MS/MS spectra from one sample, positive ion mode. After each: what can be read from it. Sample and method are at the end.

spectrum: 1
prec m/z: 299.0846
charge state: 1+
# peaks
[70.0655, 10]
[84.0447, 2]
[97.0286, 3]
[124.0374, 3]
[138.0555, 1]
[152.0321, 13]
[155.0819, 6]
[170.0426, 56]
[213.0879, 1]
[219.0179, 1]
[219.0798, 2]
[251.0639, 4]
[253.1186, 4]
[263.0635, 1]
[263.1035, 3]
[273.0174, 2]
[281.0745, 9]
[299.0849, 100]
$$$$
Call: [M+Na]+ of C10H16N2O7; best candidate, uncertain: .gamma.-Glutamyl-L-glutamic Acid, NC(CCC(=O)NC(CCC(=O)O)C(=O)O)C(=O)O. Class: Carboxylic acids and derivatives. RT = 3.6 min.
Chance of each structure for C10H16N2O7 [M+Na]+: 62% .gamma.-Glutamyl-L-glutamic Acid, NC(CCC(=O)NC(CCC(=O)O)C(=O)O)C(=O)O | 23% Glu-glu, NC(CCC(=O)O)C(=O)NC(CCC(=O)O)C(=O)O | 15% not listed
Peak formulas, by exact mass: 299.0849: C10H16N2NaO7+ precursor | 281.0745: C10H14N2NaO6+ | 251.0639: C9H12N2NaO5+ | 170.0426: C5H9NNaO4+ | 155.0819: C7H11N2O2+ | 152.0321: C5H7NNaO3+ | 124.0374: C4H7NNaO2+ | 97.0286: C5H5O2+ | 84.0447: C4H6NO+ | 70.0655: C4H8N+

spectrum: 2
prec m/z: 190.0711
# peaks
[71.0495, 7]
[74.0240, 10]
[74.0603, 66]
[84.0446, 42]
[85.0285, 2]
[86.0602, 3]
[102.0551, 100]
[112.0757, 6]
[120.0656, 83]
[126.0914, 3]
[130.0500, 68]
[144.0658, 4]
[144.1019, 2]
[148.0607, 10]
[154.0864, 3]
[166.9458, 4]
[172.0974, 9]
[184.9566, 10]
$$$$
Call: [M+H]+ of C7H11NO5; best candidate, uncertain: N-acetyl-dl-glutamic acid, CC(=O)NC(CCC(=O)O)C(=O)O. Class: Carboxylic acids and derivatives. RT = 3.7 min.
Chance of each structure for C7H11NO5 [M+H]+: 59% N-acetyl-dl-glutamic acid, CC(=O)NC(CCC(=O)O)C(=O)O | 41% not listed
Peak formulas, by exact mass: 148.0607: C5H10NO4+ | 130.0500: C5H8NO3+ | 120.0656: C4H10NO3+ | 112.0757: C6H10NO+ | 102.0551: C4H8NO2+ | 84.0446: C4H6NO+ | 74.0603: C3H8NO+ | 74.0240: C2H4NO2+ | 71.0495: C4H7O+

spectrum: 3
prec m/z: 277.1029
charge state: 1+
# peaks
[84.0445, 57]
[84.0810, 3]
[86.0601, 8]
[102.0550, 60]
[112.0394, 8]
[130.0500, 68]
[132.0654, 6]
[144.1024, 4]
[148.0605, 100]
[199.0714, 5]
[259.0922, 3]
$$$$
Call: Likely .gamma.-Glutamyl-L-glutamic Acid, NC(CCC(=O)NC(CCC(=O)O)C(=O)O)C(=O)O (C10H16N2O7, [M+H]+). Class: Carboxylic acids and derivatives. RT = 3.7 min.
Chance of each structure for C10H16N2O7 [M+H]+: 81% .gamma.-Glutamyl-L-glutamic Acid, NC(CCC(=O)NC(CCC(=O)O)C(=O)O)C(=O)O | 5% Glu-glu, NC(CCC(=O)O)C(=O)NC(CCC(=O)O)C(=O)O | 14% not listed
Peak formulas, by exact mass: 199.0714: C8H11N2O4+ | 148.0605: C5H10NO4+ | 144.1024: C7H14NO2+ | 132.0654: C5H10NO3+ | 130.0500: C5H8NO3+ | 112.0394: C5H6NO2+ | 102.0550: C4H8NO2+ | 86.0601: C4H8NO+ | 84.0445: C4H6NO+

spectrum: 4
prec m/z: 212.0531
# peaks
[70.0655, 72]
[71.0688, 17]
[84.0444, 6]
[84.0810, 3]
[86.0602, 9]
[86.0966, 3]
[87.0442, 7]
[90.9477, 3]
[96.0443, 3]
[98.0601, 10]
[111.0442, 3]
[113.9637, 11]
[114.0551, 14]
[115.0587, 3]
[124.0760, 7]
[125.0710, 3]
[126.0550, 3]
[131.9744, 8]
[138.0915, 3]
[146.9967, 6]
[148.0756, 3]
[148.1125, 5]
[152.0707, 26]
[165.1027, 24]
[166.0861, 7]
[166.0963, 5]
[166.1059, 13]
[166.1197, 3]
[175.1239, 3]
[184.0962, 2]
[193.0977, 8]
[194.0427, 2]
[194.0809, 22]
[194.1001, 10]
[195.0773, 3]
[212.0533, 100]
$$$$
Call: The ion is C7H11NNaO5+. This ion alone may not settle the call. RT = 3.7 min

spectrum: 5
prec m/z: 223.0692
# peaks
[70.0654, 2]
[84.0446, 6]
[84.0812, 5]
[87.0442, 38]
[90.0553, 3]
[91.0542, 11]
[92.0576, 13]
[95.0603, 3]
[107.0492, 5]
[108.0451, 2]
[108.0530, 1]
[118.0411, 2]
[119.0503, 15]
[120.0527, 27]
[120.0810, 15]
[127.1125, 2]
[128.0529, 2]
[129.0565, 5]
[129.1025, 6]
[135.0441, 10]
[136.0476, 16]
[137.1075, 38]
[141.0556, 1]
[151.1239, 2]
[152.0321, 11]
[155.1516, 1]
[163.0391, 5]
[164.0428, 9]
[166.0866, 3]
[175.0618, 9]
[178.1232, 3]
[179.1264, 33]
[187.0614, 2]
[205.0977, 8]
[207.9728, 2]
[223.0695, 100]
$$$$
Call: Ion formula probably C8H12N2NaO4+. RT = 3.7 min.
Chance of each structure for C8H12N2O4 [M+Na]+: 24% 3-[(2S,5S)-5-methyl-3,6-dioxopiperazin-2-yl]propanoic acid, CC1NC(=O)C(CCC(=O)O)NC1=O | 76% not listed
Peak formulas, by exact mass: 223.0695: C8H12N2NaO4+ precursor | 152.0321: C5H7NNaO3+ | 135.0441: C8H7O2+ | 120.0810: C8H10N+ | 108.0451: C6H6NO+ | 107.0492: C7H7O+ | 95.0603: C5H7N2+ | 91.0542: C7H7+ | 90.0553: C3H8NO2+ | 87.0442: C4H7O2+ | 84.0812: C5H10N+ | 84.0446: C4H6NO+ | 70.0654: C4H8N+

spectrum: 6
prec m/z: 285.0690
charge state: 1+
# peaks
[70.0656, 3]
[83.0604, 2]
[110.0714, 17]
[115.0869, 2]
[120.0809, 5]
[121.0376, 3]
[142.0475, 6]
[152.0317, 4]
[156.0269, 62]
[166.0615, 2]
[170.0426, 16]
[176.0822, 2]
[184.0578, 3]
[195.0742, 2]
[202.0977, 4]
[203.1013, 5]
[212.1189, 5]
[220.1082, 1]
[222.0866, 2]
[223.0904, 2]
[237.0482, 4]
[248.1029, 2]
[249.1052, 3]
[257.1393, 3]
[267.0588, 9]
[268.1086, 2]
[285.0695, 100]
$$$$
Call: Ion C9H14N2NaO7+, likely [M+Na]+ of C9H14N2O7; structure open. This scan alone may not settle the call. RT = 3.8 min.
Chance of each structure for C9H14N2O7 [M+Na]+: 14% NC(=O)CCC(NC(=O)CC(O)C(=O)O)C(=O)O (in silico) | 86% not listed
Peak formulas, by exact mass: 285.0695: C9H14N2NaO7+ precursor | 267.0588: C9H12N2NaO6+ | 237.0482: C8H10N2NaO5+ | 184.0578: C6H11NNaO4+ | 170.0426: C5H9NNaO4+ | 156.0269: C4H7NNaO4+ | 152.0317: C5H7NNaO3+ | 142.0475: C4H9NNaO3+ | 121.0376: C4H6N2NaO+ | 120.0809: C8H10N+ | 70.0656: C4H8N+

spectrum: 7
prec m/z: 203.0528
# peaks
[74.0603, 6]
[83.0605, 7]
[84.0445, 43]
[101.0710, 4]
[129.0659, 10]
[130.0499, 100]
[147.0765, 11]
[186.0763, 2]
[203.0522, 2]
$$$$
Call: Ion formula probably C6H12NaO6+. This scan alone may not settle the call. Much of the strong signal is not assigned to this ion. RT = 3.8 min

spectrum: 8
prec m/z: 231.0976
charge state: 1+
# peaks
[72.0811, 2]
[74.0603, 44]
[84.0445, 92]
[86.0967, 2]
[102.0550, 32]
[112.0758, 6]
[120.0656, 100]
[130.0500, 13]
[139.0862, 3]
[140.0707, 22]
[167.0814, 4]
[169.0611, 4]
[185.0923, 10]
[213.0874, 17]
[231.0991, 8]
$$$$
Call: Tentatively Glu-Thr, CC(O)C(NC(=O)C(N)CCC(=O)O)C(=O)O or a related isomer (C9H16N2O6, [M+H-H2O]+). Class: Carboxylic acids and derivatives. RT = 3.9 min.
Chance of each structure: 25% CC(O)C(NC(=O)C1CCC(=O)N1)C(=O)O as [M+H]+ | 20% Glu-Thr, CC(O)C(NC(=O)C(N)CCC(=O)O)C(=O)O as [M+H-H2O]+ | 4% gamma-glutamylthreonine, CC(O)C(NC(=O)CCC(N)C(=O)O)C(=O)O as [M+H-H2O]+ | 51% not listed
Peak formulas, by exact mass: 231.0991: C9H15N2O5+ precursor | 213.0874: C9H13N2O4+ | 185.0923: C8H13N2O3+ | 140.0707: C7H10NO2+ | 130.0500: C5H8NO3+ | 120.0656: C4H10NO3+ | 112.0758: C6H10NO+ | 102.0550: C4H8NO2+ | 84.0445: C4H6NO+ | 74.0603: C3H8NO+

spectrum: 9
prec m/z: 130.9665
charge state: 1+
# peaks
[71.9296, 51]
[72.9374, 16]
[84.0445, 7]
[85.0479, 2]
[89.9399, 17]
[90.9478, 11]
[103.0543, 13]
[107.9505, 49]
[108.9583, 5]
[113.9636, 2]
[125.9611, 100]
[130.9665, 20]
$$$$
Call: Reads as inorganic or metal-containing ion. RT = 3.9 min

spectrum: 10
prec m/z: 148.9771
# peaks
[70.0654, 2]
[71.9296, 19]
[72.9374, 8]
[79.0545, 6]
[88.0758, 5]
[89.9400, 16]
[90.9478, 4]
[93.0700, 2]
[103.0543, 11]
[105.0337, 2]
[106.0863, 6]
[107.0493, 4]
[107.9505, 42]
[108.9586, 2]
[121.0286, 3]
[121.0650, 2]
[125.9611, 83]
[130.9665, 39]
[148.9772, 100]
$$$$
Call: Probably not a sample metabolite as such: iron adduct ion, FeC2H7NO3+. RT = 4.0 min

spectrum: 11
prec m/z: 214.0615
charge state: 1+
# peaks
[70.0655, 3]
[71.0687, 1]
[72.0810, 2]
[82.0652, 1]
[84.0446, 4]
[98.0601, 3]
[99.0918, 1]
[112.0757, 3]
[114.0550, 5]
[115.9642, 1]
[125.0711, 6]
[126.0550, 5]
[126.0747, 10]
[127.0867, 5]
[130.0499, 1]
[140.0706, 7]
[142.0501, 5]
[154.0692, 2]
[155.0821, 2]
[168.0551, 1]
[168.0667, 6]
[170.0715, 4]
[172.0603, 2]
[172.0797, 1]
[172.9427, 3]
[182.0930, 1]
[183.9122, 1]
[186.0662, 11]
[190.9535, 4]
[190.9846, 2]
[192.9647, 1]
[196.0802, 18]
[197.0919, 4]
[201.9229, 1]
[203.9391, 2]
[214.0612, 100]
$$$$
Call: Mass differences fit CO to 186.0662, CO2 to 170.0715. Fragments with one fitting formula: 170.0715 C10H8N3+, 168.0551 C10H6N3+, 140.0706 C7H10NO2+, 126.0550 C6H8NO2+, 114.0550 C5H8NO2+, 112.0757 C6H10NO+, 98.0601 C5H8NO+, 84.0446 C4H6NO+, 82.0652 C5H8N+, 72.0810 C4H10N+, 70.0655 C4H8N+. Commonly read as 84.0446 (glutamate or glutamine fragment), 70.0655 (proline immonium), though other structures fit. Formula: undetermined. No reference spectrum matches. RT = 4.0 min

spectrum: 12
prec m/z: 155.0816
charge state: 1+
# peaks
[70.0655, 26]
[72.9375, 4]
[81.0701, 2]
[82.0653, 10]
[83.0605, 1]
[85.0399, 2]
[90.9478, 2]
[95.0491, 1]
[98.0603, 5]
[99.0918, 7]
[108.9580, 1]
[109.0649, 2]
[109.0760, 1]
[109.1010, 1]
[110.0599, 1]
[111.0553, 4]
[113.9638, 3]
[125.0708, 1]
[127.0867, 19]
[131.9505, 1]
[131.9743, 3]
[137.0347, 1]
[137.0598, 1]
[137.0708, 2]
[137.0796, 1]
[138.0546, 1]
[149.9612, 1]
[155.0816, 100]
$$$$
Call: [M+H]+ of C7H10N2O2; probably Cyclo-prolylglycine, O=C1NCC(=O)N2CCCC12 or a near isomer. Class: Carboxylic acids and derivatives. RT = 4.1 min.
Chance of each structure for C7H10N2O2 [M+H]+: 89% Cyclo-prolylglycine, O=C1NCC(=O)N2CCCC12 | 11% not listed
Peak formulas, by exact mass: 155.0816: C7H11N2O2+ precursor | 137.0708: C7H9N2O+ | 127.0867: C6H11N2O+ | 111.0553: C5H7N2O+ | 99.0918: C5H11N2+ | 98.0603: C5H8NO+ | 95.0491: C6H7O+ | 85.0399: C3H5N2O+ | 82.0653: C5H8N+ | 81.0701: C6H9+ | 70.0655: C4H8N+

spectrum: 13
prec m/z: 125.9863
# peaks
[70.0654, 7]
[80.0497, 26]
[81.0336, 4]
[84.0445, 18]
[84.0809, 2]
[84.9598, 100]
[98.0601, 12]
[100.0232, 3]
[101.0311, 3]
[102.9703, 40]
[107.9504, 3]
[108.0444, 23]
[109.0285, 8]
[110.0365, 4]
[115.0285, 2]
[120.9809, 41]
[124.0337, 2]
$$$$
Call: Probably not a sample metabolite as such: calcium adduct ion, CaC3H4NO2+. RT = 4.1 min

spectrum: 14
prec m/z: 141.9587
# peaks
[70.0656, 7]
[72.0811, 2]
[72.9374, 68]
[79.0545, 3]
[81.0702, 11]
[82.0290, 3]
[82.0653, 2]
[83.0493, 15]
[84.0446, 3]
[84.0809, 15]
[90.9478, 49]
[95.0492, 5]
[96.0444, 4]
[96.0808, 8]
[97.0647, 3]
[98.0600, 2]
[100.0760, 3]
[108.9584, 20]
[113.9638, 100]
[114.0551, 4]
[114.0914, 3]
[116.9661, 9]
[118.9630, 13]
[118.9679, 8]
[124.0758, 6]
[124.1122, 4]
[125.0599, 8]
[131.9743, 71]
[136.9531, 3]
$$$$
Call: Reads as inorganic or metal-containing ion. RT = 4.1 min

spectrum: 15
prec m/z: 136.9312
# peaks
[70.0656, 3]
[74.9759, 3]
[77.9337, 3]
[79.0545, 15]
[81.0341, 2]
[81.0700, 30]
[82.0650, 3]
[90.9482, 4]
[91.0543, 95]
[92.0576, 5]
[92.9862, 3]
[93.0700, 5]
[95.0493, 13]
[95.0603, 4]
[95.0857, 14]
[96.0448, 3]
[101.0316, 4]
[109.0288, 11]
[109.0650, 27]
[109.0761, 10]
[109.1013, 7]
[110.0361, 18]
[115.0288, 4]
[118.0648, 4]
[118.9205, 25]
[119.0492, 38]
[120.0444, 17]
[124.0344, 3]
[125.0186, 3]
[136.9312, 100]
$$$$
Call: Mass differences fit H2O to 118.9205. Formula: undetermined. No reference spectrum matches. RT = 4.2 min

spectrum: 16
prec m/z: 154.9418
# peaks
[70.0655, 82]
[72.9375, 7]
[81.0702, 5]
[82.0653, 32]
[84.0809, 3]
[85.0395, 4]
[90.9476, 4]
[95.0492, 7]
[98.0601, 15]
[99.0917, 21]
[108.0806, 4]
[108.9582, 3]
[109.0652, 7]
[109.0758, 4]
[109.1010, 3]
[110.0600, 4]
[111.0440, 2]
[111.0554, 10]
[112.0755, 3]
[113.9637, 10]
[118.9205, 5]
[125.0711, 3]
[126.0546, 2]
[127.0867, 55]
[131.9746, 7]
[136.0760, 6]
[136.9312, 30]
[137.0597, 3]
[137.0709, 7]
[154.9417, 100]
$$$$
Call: Mass differences fit H2O to 136.9312. Formula: undetermined. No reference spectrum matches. RT = 4.2 min

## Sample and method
Organism or sample type: Ampelomyces
Acquired on: Q Exactive
Study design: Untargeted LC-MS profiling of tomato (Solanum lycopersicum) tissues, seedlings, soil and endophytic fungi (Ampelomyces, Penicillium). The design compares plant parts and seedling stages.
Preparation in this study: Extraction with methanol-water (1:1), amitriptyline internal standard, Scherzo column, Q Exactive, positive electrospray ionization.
Run details: material: fungal Filtrate; extract: methanol-water (1:1); time: 1 month; method: Scherzo column, positive ESI, Q Exactive
Study: Tomato Endophyte Positive Mode
